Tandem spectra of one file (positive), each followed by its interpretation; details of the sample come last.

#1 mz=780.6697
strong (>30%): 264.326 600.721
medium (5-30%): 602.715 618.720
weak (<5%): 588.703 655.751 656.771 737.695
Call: Composition C47H90NO7+; not identified further. This scan alone may not settle the call. Some main peaks are unassigned, so the spectrum may be mixed. Retention time: 24.0 min.

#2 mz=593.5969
strong (>30%): 310.310 [C20H40NO+] 327.337 [C20H43N2O+]
medium (5-30%): 309.326 [C20H41N2+]
weak (<5%): 593.599 [C38H77N2O2+ precursor]
Call: [M+H]+ of C38H76N2O2; probably CCCCCCCCCCCCCCCCCC(=O)NCCNC(=O)CCCCCCCCCCCCCCCCC or a near isomer. Class: Fatty Acyls. Estimated probability 0.75. Retention time: 23.9 min.
Candidates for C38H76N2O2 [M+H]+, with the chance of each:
  CCCCCCCCCCCCCCCCCC(=O)NCCNC(=O)CCCCCCCCCCCCCCCCC, p=75%
  not listed, p=25%

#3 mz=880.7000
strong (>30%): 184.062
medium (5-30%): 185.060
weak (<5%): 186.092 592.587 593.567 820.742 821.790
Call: Best ion formula, uncertain: C52H97NO7P+. What was isolated is the M+2 isotope of that ion. Retention time: 23.9 min.

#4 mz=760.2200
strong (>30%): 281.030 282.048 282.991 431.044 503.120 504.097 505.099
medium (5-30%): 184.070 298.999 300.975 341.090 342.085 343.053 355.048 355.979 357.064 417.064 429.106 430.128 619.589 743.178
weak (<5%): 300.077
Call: Reads as siloxane background ion. This scan alone may not settle the call. Estimated probability 0.93. Retention time: 22.9 min.

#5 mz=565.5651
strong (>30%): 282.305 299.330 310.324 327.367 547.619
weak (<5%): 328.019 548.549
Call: Composition C36H73N2O2+; not identified further. This scan alone may not settle the call. Retention time: 22.9 min.

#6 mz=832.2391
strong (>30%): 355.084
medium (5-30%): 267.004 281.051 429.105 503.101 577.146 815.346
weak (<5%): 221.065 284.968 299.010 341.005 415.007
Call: Reads as siloxane background ion. This scan alone may not settle the call. Estimated probability 0.93. Retention time: 23.6 min.

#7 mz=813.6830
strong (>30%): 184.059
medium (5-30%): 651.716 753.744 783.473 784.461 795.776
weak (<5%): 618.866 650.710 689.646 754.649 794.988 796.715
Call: Best ion formula, uncertain: C47H94N2O6P+. This scan alone may not settle the call. Retention time: 23.9 min.

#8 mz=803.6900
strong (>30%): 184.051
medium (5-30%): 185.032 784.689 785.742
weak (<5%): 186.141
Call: Best ion formula, uncertain: C46H94N2O6P+. What was isolated is the M+2 isotope of that ion. Retention time: 23.9 min.

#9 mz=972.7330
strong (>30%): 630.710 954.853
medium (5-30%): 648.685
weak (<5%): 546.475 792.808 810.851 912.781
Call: Best ion formula, uncertain: C54H102NO13+. This scan alone may not settle the call. Some main peaks are unassigned, so the spectrum may be mixed. Retention time: 23.0 min.

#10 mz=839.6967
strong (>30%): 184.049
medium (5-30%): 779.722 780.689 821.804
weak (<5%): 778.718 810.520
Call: Probably SM 44:3;O2, C49H95N2O6P, as [M+H]+. This scan alone may not settle the call. Estimated probability 0.74. Retention time: 23.3 min.

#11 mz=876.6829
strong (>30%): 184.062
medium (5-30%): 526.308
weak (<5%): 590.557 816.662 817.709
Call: Best ion formula, uncertain: C52H95NO7P+. This scan alone may not settle the call. Retention time: 23.8 min.

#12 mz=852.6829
strong (>30%): 184.048
medium (5-30%): 792.699 793.681 [C49H94O5P+ (CHNO2 lost)]
weak (<5%): 566.454
Call: Probably PC O-42:4, C50H94NO7P, as [M+H]+. This scan alone may not settle the call. Estimated probability 0.79. Retention time: 24.0 min.

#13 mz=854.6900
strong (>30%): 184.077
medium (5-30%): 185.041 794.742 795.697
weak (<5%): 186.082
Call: Best ion formula, uncertain: C50H95NO7P+. What was isolated is the M+2 isotope of that ion. Retention time: 24.0 min.

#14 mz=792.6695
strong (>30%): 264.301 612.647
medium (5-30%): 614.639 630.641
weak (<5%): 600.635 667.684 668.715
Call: Composition C48H90NO7+; not identified further. This scan alone may not settle the call. Retention time: 23.5 min.

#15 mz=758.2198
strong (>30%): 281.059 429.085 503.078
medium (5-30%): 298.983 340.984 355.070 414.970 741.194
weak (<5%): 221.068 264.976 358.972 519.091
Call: Reads as siloxane background ion. This scan alone may not settle the call. Estimated probability 0.93. Retention time: 22.9 min.

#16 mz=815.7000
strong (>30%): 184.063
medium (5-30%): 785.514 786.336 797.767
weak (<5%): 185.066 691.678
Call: Best ion formula, uncertain: C47H96N2O6P+. This scan alone may not settle the call. Retention time: 23.7 min.

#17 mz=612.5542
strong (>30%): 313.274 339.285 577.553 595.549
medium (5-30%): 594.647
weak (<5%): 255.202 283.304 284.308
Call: Best ion formula, uncertain: C37H74NO5+. Retention time: 23.3 min.

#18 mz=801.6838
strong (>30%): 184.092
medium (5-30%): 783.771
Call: Best ion formula, uncertain: C46H94N2O6P+. This scan alone may not settle the call. Some main peaks are unassigned, so the spectrum may be mixed. Retention time: 24.1 min.

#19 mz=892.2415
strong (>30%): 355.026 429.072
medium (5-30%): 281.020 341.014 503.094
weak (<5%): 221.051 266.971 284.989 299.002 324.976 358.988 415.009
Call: Reads as siloxane background ion. This scan alone may not settle the call. Estimated probability 0.93. Retention time: 23.9 min.

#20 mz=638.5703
strong (>30%): 339.304 [C25H39+] 603.567 621.571
medium (5-30%): 620.655
Call: Composition C39H76NO5+; not identified further. Class: Glycerolipids. This scan alone may not settle the call. Estimated probability 0.98. Retention time: 23.4 min.

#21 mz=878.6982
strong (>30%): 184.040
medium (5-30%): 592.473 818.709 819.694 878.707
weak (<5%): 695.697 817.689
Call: Best ion formula, uncertain: C52H97NO7P+. This scan alone may not settle the call. Retention time: 24.0 min.

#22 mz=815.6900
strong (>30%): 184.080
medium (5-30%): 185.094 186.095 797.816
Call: Best ion formula, uncertain: C47H94N2O6P+. What was isolated is the M+2 isotope of that ion. Retention time: 23.4 min.

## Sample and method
Mass spectrometer: LTQ Velos ETD
Study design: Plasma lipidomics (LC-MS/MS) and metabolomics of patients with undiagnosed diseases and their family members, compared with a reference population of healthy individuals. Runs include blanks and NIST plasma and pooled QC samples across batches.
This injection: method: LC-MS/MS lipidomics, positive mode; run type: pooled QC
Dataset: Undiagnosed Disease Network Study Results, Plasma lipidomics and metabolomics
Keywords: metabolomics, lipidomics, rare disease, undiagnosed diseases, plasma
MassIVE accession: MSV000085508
